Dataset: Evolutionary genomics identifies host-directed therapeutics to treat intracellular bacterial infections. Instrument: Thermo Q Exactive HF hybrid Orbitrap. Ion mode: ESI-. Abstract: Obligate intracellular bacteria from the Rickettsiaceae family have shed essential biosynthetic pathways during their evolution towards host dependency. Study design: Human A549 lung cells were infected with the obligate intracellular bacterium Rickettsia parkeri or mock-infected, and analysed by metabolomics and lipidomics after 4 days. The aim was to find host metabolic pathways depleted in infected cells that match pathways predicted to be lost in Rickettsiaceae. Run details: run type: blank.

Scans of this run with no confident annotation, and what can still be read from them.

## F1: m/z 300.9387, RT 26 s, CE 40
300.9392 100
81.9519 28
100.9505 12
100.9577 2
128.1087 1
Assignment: Reads as inorganic or metal-containing ion.

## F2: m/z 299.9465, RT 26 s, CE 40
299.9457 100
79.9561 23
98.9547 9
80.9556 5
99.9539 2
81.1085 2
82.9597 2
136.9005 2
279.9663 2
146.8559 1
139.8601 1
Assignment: Reads as inorganic or metal-containing ion.

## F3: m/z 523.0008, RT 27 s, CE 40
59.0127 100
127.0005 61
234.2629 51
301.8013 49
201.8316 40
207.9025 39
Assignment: Likely salt cluster ion: C12H15O12F3Na5-. A better scan would help confirm this.

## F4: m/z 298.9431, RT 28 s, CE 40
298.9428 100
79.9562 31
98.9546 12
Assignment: Reads as inorganic or metal-containing ion.

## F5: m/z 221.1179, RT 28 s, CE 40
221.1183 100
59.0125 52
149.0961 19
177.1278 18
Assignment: Likely formula C13H18O3 ([M-H]-, ion C13H17O3-).

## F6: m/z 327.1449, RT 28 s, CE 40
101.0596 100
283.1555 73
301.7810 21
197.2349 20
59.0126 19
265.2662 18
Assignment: Best ion formula, uncertain: C16H23O7-. A better scan would help confirm this.

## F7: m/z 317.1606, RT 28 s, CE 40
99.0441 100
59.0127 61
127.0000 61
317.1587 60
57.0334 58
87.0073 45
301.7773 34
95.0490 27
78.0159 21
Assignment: Ion formula C15H25O7-; adduct and structure open. A better scan would help confirm this.

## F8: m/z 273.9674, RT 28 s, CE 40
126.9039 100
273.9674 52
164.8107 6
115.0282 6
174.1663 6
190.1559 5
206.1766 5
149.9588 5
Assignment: Reads as inorganic or metal-containing ion.

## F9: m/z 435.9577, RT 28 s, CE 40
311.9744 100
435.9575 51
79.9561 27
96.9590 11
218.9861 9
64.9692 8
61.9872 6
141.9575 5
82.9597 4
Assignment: Reads as inorganic or metal-containing ion.

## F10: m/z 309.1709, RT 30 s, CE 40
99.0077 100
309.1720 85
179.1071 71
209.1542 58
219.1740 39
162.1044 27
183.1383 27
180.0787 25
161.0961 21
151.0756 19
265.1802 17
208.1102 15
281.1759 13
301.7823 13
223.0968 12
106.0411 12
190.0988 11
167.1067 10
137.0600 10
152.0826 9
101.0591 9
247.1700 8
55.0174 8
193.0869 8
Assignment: Ion formula C17H25O5-; adduct and structure open. A better scan would help confirm this.
Peak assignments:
- 309.1720 precursor
- 281.1759 C16H25O4- (loss of CO)
- 265.1802 C16H25O3- (loss of CO2)
- 247.1700 C16H23O2- (loss of CH2O3)
- 223.0968 C12H15O4- (loss of C5H10O)
- 209.1542 C13H21O2- (loss of C4H4O3)
- 208.1102 C12H16O3-•
- 193.0869 C11H13O3- (loss of C6H12O2)
- 183.1383 C11H19O2- (loss of C6H6O3)
- 180.0787 C10H12O3-•
- 179.1071 C11H15O2- (loss of C6H10O3)
- 162.1044 C11H14O-•
- 151.0756 C9H11O2- (loss of C8H14O3)
- 137.0600 C8H9O2- (loss of C9H16O3)

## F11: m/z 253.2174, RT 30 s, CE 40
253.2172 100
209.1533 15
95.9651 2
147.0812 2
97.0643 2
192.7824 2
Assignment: Likely formula C16H30O2 ([M-H]-, ion C16H29O2-).

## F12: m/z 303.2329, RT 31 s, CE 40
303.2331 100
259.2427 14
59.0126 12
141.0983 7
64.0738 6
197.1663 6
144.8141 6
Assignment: Best ion formula, uncertain: C20H31O2-.

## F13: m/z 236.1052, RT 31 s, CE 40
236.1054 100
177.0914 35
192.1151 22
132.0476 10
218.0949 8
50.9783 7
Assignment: Neutral losses: H2O to 218.0949, CO2 to 192.1151. No formula scored well. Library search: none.

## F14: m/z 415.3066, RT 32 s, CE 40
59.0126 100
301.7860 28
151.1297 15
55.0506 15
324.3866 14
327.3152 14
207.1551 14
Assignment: Best ion formula, uncertain: C23H43O6-. A better scan would help confirm this.

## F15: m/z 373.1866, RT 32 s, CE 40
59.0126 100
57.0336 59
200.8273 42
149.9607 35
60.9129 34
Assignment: Best ion formula, uncertain: C18H29O8-.

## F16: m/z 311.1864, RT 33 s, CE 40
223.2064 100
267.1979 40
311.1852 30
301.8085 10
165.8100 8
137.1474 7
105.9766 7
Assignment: Best ion formula, uncertain: C17H27O5-.
Candidates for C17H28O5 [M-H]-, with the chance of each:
- COC(C)(C)CCCC(C)CC=C(C(=O)O)C(C)=CC(=O)O 0.35
- 11-(2-hydroxy-3,4-dimethyl-5-oxofuran-2-yl)undecanoic acid, CC1=C(C)C(O)(CCCCCCCCCCC(=O)O)OC1=O 0.04
- 5-oxo-2-(1-oxododecan-2-yl)oxolane-2-carboxylic acid, CCCCCCCCCCC(C=O)C1(C(=O)O)CCC(=O)O1 0.03
- other 0.58
Peak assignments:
- 311.1852 precursor
- 223.2064 C15H27O- (loss of C2O4)
